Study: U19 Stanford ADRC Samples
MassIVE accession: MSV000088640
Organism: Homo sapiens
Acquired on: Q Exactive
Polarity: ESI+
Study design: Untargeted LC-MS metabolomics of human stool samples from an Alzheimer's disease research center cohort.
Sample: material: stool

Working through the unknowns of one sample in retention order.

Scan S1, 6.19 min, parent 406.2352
406.2354 100 <C24H33NNaO3+ (precursor)>;
163.0966 16;
209.1021 9;
87.0443 9 <C4H7O2+>;
103.0391 8 <C4H7O3+>;
71.0858 6 <C5H11+>;
191.0918 5;
57.0704 4 <C4H9+>;
59.0496 3 <C3H7O+>;
89.0597 3
Interpretation: Tentatively guineensine, CC(C)CNC(=O)C=CC=CCCCCCCC=Cc1ccc2c(c1)OCO2 or a related isomer (C24H33NO3, [M+Na]+). Class: Benzodioxoles. Another ion of the same compound would help confirm this.

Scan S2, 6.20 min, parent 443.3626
165.0913 100 <C10H13O2+>;
443.3639 48 <C28H47N2O2+ (precursor)>;
84.0809 41 <C5H10N+>;
384.3267 23 <C26H42NO+ loss of C2H5NO>;
401.3523 23 <C26H45N2O+ loss of C2H2O>;
86.0966 22 <C5H12N+>;
90.9767 17;
95.0856 12 <C7H11+>;
166.0946 11;
259.0348 9
Interpretation: Tentative composition C28H47N2O2+.

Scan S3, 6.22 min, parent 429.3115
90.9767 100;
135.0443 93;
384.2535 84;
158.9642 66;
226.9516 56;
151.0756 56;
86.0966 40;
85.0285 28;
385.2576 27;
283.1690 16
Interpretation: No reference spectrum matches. No confident formula. Losses from the precursor: C2H7N to 384.2535. By mass alone: 86.0966 C5H12N+, 85.0285 C4H5O2+. Possible markers: 86.0966 (leucine or isoleucine immonium).

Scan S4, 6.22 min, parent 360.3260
163.0755 100;
360.3262 57 <C24H42NO+ (precursor)>;
105.0337 36 <C7H5O+>;
95.0857 21 <C7H11+>;
86.0966 19 <C5H12N+>;
107.0493 19 <C7H7O+>;
81.0701 16 <C6H9+>;
129.0185 15;
69.0703 13 <C5H9+>;
67.0546 13 <C5H7+>
Interpretation: Tentative composition C24H42NO+. The call may need more than this one scan.

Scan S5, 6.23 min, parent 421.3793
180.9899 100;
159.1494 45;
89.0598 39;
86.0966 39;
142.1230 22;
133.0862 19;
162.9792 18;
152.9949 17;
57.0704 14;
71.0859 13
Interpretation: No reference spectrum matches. No confident formula. By mass alone: 159.1494 C8H19N2O+, 142.1230 C8H16NO+, 133.0862 C6H13O3+, 89.0598 C4H9O2+, 86.0966 C5H12N+, 71.0859 C5H11+, 57.0704 C4H9+. Possible markers: 133.0862 (polyethylene glycol unit), 89.0598 (polyethylene glycol unit), 86.0966 (leucine or isoleucine immonium).

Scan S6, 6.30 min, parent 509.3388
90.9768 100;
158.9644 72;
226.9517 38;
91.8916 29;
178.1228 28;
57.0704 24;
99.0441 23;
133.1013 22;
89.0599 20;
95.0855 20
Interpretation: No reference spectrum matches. No confident formula. By mass alone: 133.1013 C10H13+, 99.0441 C5H7O2+, 95.0855 C7H11+, 89.0599 C4H9O2+, 57.0704 C4H9+. Possible markers: 89.0599 (polyethylene glycol unit).

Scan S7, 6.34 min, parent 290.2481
290.2479 100 <C19H32NO+ (precursor)>;
112.0759 45 <C6H10NO+ loss of C13H22>;
86.0967 25 <C5H12N+>;
69.0703 19 <C5H9+>;
89.0598 18;
107.0705 14;
57.0704 13 <C4H9+>;
71.0859 12 <C5H11+>;
121.1015 12 <C9H13+ loss of C10H19NO>;
90.9767 9
Interpretation: Tentatively the lipid FA 14:3 amide of piperidine (C19H31NO, [M+H]+).

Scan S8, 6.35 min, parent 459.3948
119.0858 100 <C9H11+>;
135.0810 28 <C9H11O+>;
84.0810 22 <C5H10N+>;
420.2512 21;
81.0701 15 <C6H9+>;
165.0912 15 <C10H13O2+>;
459.3962 14 <C29H51N2O2+ (precursor)>;
72.0811 14 <C4H10N+>;
95.0856 14 <C7H11+>;
86.0966 13 <C5H12N+>
Interpretation: Tentative composition C29H51N2O2+.
